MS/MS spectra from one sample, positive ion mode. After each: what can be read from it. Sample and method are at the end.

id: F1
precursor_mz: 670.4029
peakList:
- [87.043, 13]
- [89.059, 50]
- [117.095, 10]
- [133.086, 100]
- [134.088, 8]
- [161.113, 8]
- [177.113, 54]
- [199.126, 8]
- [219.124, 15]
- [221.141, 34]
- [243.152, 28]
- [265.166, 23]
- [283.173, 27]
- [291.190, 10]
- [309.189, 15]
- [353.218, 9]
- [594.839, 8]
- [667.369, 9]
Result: Ion formula probably C31H60NO14+. A better scan would help confirm this. RT 224 s.
Assigned peaks: 87.043 C4H7O2+; 89.059 C4H9O2+; 133.086 C6H13O3+; 177.113 C8H17O4+; 219.124 C10H19O5+; 265.166 C12H25O6+; 283.173 C12H27O7+; 353.218 C16H33O8+

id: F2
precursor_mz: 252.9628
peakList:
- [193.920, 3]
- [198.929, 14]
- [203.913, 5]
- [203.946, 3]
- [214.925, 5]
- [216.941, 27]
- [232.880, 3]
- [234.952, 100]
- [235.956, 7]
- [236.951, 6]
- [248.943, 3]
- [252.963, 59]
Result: Reads as inorganic or metal-containing ion. RT 240 s.

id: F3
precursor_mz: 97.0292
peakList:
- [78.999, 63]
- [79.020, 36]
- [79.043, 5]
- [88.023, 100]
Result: Ion formula probably C5H5O2+. A better scan would help confirm this. Much of the strong signal is not assigned to this ion. RT 244 s.

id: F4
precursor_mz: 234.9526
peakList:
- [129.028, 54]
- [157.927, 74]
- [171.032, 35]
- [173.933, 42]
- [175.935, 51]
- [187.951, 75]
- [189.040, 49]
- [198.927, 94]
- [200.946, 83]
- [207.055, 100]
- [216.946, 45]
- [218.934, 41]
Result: Reads as inorganic or metal-containing ion. A better scan would help confirm this. RT 244 s.

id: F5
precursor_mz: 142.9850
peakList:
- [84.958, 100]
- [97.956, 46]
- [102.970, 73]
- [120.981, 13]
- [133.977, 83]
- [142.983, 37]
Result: Reads as inorganic or metal-containing ion. RT 248 s.

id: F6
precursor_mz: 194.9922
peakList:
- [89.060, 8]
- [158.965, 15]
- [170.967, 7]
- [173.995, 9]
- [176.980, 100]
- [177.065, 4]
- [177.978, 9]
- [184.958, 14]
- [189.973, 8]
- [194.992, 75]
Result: The ion is C6H4NaO6+. A better scan would help confirm this. RT 249 s.
Chance of each structure for C6H4O6 [M+Na]+: Tetrahydroxyquinone, O=C1C(O)=C(O)C(=O)C(O)=C1O: 0.13; 3,5-dihydroxy-4-oxo-4H-pyran-2-carboxylic acid, O=C(O)c1occ(O)c(=O)c1O: 0.08; other: 0.79

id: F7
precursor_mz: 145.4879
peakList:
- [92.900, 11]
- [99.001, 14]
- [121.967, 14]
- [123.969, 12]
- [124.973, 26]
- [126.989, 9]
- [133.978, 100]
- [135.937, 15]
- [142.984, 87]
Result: Reads as inorganic or metal-containing ion. RT 249 s.

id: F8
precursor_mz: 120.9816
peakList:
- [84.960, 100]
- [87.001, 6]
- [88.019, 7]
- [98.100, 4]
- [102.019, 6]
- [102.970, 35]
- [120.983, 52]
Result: Reads as inorganic or metal-containing ion. RT 254 s.

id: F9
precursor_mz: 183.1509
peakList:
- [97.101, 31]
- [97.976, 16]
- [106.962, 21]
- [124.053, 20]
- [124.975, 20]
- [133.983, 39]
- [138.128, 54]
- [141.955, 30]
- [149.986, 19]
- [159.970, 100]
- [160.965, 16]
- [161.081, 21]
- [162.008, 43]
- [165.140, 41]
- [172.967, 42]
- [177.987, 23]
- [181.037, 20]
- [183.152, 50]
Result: Neutral losses: H2O to 165.140, CH3NO to 138.128. No confident formula. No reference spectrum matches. RT 256 s.

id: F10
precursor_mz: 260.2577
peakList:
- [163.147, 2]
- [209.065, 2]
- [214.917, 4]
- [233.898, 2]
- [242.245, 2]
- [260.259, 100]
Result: The ion is C15H34NO2+. A better scan would help confirm this. RT 259 s.

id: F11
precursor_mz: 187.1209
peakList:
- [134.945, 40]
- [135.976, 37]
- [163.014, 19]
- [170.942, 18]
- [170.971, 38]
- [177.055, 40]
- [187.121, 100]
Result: The ion is C10H16N2Na+. Another ion of the same compound would help confirm this. Much of the strong signal is not assigned to this ion. RT 259 s.

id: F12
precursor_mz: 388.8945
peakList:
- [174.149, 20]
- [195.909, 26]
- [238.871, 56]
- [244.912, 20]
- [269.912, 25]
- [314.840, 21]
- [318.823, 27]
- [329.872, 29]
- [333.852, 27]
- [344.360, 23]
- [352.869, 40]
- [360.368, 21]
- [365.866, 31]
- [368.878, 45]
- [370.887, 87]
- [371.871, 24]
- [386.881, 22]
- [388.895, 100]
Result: Neutral losses: NH3 to 371.871, H2O to 370.887. No confident formula. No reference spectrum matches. RT 260 s.

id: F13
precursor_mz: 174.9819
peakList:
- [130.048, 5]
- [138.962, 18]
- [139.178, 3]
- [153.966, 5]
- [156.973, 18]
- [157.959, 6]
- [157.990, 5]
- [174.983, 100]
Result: Reads as inorganic or metal-containing ion. RT 262 s.

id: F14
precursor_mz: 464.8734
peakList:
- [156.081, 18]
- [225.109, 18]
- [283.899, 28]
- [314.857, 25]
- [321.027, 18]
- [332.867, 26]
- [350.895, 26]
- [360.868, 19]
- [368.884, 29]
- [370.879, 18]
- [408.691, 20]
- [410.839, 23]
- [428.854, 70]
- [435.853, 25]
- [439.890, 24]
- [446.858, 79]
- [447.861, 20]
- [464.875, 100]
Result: Neutral losses: 2 H2O to 428.854, 3 H2O to 410.839. No confident formula. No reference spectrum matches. RT 263 s.

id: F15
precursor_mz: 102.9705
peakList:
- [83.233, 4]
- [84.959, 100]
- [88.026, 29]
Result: Reads as inorganic or metal-containing ion. A better scan would help confirm this. RT 267 s.

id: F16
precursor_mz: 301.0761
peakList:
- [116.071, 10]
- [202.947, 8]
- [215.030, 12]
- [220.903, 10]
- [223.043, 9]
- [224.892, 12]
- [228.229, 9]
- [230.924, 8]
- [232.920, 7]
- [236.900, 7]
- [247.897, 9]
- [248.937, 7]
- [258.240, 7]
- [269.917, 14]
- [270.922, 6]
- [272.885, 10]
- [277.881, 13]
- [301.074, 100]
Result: Ion formula probably C18H15NaOP+. Another ion of the same compound would help confirm this. RT 270 s.

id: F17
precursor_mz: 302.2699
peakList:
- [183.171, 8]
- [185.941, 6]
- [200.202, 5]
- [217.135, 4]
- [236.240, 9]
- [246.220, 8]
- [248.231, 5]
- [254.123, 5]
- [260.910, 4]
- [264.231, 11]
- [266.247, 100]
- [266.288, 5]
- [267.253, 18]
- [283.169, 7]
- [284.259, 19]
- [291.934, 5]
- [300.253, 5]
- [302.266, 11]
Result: A weak lead: SPB 17:1;O3, C17H35NO3, [M+H]+. RT 273 s.
Assigned peaks: 200.202 C12H26NO+; 236.240 C16H30N+ (loss of CH6O3); 266.247 C17H32NO+ (loss of 2 H2O); 284.259 C17H34NO2+ (loss of H2O); 302.266 C17H36NO3+ (precursor)

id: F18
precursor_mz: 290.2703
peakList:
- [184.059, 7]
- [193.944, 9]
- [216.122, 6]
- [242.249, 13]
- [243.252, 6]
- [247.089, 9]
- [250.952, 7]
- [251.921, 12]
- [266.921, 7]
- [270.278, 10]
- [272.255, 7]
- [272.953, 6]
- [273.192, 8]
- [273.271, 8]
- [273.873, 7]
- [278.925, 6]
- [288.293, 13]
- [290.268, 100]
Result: Ion formula probably C16H36NO3+. A better scan would help confirm this. RT 285 s.

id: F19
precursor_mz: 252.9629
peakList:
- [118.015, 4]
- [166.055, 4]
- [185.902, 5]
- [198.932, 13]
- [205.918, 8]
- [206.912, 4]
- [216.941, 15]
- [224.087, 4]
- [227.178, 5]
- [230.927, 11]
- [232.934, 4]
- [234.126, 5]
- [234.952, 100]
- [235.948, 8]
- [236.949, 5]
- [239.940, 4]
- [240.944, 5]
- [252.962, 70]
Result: Reads as inorganic or metal-containing ion. RT 286 s.

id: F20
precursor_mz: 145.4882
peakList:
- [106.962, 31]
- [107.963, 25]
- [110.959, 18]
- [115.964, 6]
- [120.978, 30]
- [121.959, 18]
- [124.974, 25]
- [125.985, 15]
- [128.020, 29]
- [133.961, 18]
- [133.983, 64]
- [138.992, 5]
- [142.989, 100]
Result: Reads as inorganic or metal-containing ion. RT 287 s.

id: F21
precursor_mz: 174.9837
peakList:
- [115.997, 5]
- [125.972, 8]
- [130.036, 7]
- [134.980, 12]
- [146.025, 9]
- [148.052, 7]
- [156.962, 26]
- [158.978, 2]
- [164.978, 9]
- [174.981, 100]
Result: Reads as inorganic or metal-containing ion. A better scan would help confirm this. RT 287 s.

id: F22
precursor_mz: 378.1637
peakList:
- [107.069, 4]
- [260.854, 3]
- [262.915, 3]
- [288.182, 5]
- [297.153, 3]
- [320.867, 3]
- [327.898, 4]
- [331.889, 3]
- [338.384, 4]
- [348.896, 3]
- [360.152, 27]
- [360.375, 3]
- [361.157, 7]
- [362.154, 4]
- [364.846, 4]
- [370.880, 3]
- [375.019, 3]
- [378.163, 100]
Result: Reduced haloperidol, OC(CCCN1CCC(O)(c2ccc(Cl)cc2)CC1)c1ccc(F)cc1; C21H25ClFNO2, [M+H]+. No standard was run. RT 295 s.

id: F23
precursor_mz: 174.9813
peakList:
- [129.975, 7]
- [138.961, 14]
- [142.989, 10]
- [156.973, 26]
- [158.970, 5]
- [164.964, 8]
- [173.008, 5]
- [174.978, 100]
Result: Reads as inorganic or metal-containing ion. A better scan would help confirm this. RT 296 s.

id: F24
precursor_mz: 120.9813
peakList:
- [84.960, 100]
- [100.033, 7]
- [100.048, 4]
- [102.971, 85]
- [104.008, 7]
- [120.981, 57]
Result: Reads as inorganic or metal-containing ion. A better scan would help confirm this. RT 297 s.

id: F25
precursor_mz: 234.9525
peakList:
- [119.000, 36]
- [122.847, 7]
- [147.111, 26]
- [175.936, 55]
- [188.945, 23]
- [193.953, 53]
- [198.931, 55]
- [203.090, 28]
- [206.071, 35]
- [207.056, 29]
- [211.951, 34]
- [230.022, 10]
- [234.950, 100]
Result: Neutral losses: 2 H2O to 198.931. No confident formula. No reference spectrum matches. RT 297 s.

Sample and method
Source: Homo sapiens
Mass spectrometer: maXis
Preparation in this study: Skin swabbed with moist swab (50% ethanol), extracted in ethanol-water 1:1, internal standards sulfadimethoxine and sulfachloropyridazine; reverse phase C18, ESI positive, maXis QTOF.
Run details: clinical group: healthy; material: facial skin swab; extract: ethanol-water 1:1; method: C18 reverse phase, ESI positive, maXis
Title: Shiseido skin samples
